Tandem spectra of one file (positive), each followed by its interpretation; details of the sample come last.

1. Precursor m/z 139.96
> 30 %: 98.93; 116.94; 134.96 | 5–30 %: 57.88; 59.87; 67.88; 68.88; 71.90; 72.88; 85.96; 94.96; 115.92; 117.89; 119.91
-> Reads as inorganic or metal-containing ion. A better scan would help confirm this. (p = 0.77). Elutes at 9.6 min.

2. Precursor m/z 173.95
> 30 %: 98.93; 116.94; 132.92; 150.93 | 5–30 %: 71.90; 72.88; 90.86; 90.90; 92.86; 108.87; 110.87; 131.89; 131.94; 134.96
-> Reads as inorganic or metal-containing ion. A better scan would help confirm this. (p = 0.75). Elutes at 9.7 min.

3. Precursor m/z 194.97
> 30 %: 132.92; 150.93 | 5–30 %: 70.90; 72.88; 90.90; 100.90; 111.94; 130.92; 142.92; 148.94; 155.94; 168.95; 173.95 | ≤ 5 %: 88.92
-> Reads as inorganic or metal-containing ion. A better scan would help confirm this. (p = 0.64). Elutes at 9.7 min.

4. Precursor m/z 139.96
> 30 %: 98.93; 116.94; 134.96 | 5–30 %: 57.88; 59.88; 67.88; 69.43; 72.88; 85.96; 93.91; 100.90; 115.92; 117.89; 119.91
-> Reads as inorganic or metal-containing ion. A better scan would help confirm this. (p = 0.78). Elutes at 9.7 min.

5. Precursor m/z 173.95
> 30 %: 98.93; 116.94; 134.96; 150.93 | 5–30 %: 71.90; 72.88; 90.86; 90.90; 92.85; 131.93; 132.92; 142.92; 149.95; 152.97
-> Reads as inorganic or metal-containing ion. A better scan would help confirm this. (p = 0.76). Elutes at 9.7 min.

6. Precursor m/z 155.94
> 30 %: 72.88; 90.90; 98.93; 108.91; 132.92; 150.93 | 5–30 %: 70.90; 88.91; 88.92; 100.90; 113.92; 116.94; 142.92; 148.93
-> Reads as inorganic or metal-containing ion. A better scan would help confirm this. (p = 0.78). Elutes at 9.7 min.

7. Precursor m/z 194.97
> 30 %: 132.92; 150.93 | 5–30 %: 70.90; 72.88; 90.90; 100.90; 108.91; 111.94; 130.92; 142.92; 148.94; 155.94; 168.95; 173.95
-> Reads as inorganic or metal-containing ion. A better scan would help confirm this. (p = 0.74). Elutes at 9.7 min.

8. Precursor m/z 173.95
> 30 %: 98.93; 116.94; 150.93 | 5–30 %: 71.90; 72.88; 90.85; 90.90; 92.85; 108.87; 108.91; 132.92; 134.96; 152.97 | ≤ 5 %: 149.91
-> Reads as inorganic or metal-containing ion. A better scan would help confirm this. (p = 0.78). Elutes at 9.7 min.

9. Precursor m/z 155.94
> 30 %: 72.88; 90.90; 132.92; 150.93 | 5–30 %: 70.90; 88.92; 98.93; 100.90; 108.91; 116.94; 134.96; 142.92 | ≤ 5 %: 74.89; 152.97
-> Reads as inorganic or metal-containing ion. A better scan would help confirm this. (p = 0.78). Elutes at 9.7 min.

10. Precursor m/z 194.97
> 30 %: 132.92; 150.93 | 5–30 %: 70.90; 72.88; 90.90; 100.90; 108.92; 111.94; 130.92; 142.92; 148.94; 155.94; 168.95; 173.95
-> Reads as inorganic or metal-containing ion. A better scan would help confirm this. (p = 0.71). Elutes at 9.7 min.

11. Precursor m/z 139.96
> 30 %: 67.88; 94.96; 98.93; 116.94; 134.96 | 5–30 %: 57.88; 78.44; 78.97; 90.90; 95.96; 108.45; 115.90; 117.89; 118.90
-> Reads as inorganic or metal-containing ion. A better scan would help confirm this. (p = 0.76). Elutes at 9.7 min.

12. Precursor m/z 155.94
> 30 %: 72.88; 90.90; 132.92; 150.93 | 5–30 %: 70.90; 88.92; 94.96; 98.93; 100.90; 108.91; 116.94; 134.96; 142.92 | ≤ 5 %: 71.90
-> Reads as inorganic or metal-containing ion. A better scan would help confirm this. (p = 0.78). Elutes at 9.8 min.

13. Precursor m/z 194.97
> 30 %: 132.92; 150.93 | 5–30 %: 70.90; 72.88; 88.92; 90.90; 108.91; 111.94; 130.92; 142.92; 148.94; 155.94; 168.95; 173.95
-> Reads as inorganic or metal-containing ion. A better scan would help confirm this. (p = 0.68). Elutes at 9.8 min.

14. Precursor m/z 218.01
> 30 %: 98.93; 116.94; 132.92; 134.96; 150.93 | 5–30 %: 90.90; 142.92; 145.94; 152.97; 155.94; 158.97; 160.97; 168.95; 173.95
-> Reads as inorganic or metal-containing ion. A better scan would help confirm this. (p = 0.76). Elutes at 9.8 min.

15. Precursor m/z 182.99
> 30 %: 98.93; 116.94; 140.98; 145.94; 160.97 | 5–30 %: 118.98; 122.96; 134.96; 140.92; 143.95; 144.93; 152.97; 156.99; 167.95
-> Reads as inorganic or metal-containing ion. A better scan would help confirm this. (p = 0.78). Elutes at 9.8 min.

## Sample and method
Source: Akkermansia muciniphila
MS platform: impact HD
Treatment: chemical mixture
Extract: 50% methanol-water
Medium: diluted BHI
Setting: anaerobic
Time: 48 h
Strain: ATCC BAA-835
Data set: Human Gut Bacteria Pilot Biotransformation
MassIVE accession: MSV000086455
